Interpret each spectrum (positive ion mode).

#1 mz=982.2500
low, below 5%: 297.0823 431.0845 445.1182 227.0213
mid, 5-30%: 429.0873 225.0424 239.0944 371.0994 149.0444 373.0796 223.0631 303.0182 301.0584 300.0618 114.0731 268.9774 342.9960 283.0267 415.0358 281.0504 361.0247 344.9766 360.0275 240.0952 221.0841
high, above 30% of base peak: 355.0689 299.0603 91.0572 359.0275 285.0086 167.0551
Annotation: Reads as siloxane background ion. Elutes at 766 s.

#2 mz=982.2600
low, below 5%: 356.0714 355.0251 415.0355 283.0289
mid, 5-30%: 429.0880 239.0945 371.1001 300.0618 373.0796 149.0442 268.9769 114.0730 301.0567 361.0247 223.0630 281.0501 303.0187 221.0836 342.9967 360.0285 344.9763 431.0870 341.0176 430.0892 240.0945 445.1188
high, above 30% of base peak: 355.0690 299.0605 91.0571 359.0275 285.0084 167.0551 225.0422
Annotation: Reads as siloxane background ion. Elutes at 770 s.

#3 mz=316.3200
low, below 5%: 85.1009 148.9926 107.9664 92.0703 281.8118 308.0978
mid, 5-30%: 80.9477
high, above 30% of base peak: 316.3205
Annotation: Tentative composition C19H42NO2+. Elutes at 774 s.

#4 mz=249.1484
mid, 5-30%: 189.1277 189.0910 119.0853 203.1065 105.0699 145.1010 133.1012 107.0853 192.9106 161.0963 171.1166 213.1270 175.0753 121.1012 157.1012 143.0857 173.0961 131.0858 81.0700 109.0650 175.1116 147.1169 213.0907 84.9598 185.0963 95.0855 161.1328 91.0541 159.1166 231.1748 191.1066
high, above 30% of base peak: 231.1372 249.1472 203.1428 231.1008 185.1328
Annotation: Ion C15H21O3+, likely [M+H]+ of C15H20O3; structure open. Elutes at 827 s.
Peak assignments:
  81.0700 C6H9+
  91.0541 C7H7+
  95.0855 C7H11+
  105.0699 C8H9+
  107.0853 C8H11+
  109.0650 C7H9O+
  119.0853 C9H11+
  131.0858 C10H11+
  143.0857 C11H11+
  147.1169 C11H15+
  157.1012 C12H13+
  161.0963 C11H13O+
  161.1328 C12H17+
  171.1166 C13H15+
  173.0961 C12H13O+
  175.0753 C11H11O2+
  175.1116 C12H15O+
  185.0963 C13H13O+
  185.1328 C14H17+
  189.0910 C12H13O2+
  189.1277 C13H17O+
  191.1066 C12H15O2+
  203.1065 C13H15O2+
  203.1428 C14H19O+
  213.1270 C15H17O+
  231.1372 C15H19O2+
  249.1472 C15H21O3+ (precursor)
